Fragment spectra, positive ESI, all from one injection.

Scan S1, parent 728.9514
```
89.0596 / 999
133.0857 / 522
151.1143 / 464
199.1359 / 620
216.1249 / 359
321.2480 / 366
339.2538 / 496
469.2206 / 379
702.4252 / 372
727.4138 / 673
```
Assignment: Low-mass fragments fit 133.0857 C6H13O3+, 89.0596 C4H9O2+. Elutes at 4.4 min.

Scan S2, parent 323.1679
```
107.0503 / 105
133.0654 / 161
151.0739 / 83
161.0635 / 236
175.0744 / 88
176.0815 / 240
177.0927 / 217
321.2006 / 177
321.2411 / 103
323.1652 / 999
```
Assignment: Unknown. Elutes at 5.1 min.

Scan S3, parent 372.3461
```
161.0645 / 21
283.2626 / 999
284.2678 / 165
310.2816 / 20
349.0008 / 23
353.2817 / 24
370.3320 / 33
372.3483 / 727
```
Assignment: Tentative composition C22H46NO3+. Estimated probability 0.61. Elutes at 6.2 min.

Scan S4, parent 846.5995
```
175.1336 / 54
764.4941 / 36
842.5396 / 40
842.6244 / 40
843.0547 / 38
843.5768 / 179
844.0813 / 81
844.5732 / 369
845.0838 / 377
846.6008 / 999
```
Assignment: Tentative composition C44H86NaO13+. What was isolated is the M+1 isotope of that ion. Elutes at 8.7 min.

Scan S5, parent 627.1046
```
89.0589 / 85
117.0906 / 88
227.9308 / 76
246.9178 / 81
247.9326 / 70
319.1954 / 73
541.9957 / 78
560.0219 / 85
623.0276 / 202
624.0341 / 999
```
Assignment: Low-mass fragments fit 117.0906 C6H13O2+, 89.0589 C4H9O2+. Elutes at 9.2 min.
